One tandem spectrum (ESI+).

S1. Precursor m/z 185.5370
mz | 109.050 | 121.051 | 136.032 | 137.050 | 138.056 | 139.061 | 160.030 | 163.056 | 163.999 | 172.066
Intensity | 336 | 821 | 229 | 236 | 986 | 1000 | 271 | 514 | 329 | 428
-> No annotation. Observed at 152 s.

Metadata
Mass spectrometer: maXis
Method: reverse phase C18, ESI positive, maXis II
Run type: blank
Data set: twin study
Repository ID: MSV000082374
